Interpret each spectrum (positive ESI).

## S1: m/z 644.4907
89.061=10 (C4H9O2+)|133.086=45 (C6H13O3+)|177.112=28 (C8H17O4+)|184.073=44 (C9H12O4+•)|415.253=9 (C18H39O10+)|459.280=195 (C20H43O11+)|502.328=18|520.339=142|627.465=20 (C32H67O11+)|644.495=999 (precursor)
Which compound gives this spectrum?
Ion C32H70NO11+, likely [M+NH4]+ of C32H66O11; structure open. Confidence 0.89. Eluted at 1.5 min.
Ranked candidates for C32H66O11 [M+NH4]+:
  CCCCCCCCCCCCOCCOCCOCCOCCOCCOCCOCCOCCOCCOCCO: 35%
  CCCCCCCCCCC(C)OCCOCCOCCOCCOCCOCCOCCOCCOCCOCCO (in silico): 3%
  none of these: 62%

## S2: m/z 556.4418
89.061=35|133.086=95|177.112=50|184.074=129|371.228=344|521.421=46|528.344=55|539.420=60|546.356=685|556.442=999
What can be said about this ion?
Ion formula C28H62NO9+; adduct and structure open. Eluted at 1.6 min.

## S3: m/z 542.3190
104.107=22 (C5H14NO+)|146.981=30 (C2H5NaO4P+)|184.073=25|337.273=32|405.165=14|465.221=37|482.198=9|482.322=111 (C23H49NO7P+)|483.247=359 (C23H41NaO7P+)|542.320=999 (precursor)
What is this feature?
Ion C26H50NNaO7P+, likely [M+Na]+ of C26H50NO7P; structure open. Confidence 0.93. Eluted at 1.3 min.

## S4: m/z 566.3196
104.108=18 (C5H14NO+)|146.982=25 (C2H5NaO4P+)|383.253=14|499.220=57|507.246=437 (C25H41NaO7P+)|542.320=29|558.293=357|566.320=999 (precursor)
What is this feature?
Ion C28H50NNaO7P+, likely [M+Na]+ of C28H50NO7P; structure open. Confidence 0.98. Eluted at 1.3 min.

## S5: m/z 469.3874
147.115=48|283.174=52|291.230=173|367.171=52|367.355=169 (C24H47O2+)|397.343=135 (C28H45O+)|415.357=720 (C28H47O2+)|433.367=710 (C28H49O3+)|451.380=170 (C28H51O4+)|469.388=999 (precursor)
What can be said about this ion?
Ion C28H53O5+, likely [M+H]+ of C28H52O5; structure open. Confidence 0.86. Eluted at 1.4 min.

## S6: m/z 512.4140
89.060=50 (C4H9O2+)|133.086=173 (C6H13O3+)|177.112=62 (C8H17O4+)|184.073=97 (C9H12O4+•)|185.076=46|327.201=537 (C14H31O8+)|495.387=108 (C26H55O8+)|498.345=539|499.344=159|512.416=999 (precursor)
What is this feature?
Ion C26H58NO8+, likely [M+NH4]+ of C26H54O8; structure open. Confidence 0.90. Eluted at 1.6 min.
Ranked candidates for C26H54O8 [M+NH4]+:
  Dodecylheptaglycol, CCCCCCCCCCCCOCCOCCOCCOCCOCCOCCOCCO: 17%
  CCCCCCCCCCC(C)OCCOCCOCCOCCOCCOCCOCCO (in silico): 6%
  CCCCCCCC(CCCC)OCCOCCOCCOCCOCCOCCOCCO: 5%
  none of these: 72%

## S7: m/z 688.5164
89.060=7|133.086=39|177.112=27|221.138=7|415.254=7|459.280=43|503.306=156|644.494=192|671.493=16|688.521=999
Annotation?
Tentative formulas, best first: C38H74NO7S+ 0.08. Eluted at 1.5 min.

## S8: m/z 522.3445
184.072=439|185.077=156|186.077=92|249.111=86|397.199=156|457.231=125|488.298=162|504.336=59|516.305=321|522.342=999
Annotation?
Best ion formula, uncertain: C26H51NO7P+. What was isolated is the M+2 isotope of that ion. Eluted at 1.3 min.

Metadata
Organism: Homo sapiens
Material: plasma
Project: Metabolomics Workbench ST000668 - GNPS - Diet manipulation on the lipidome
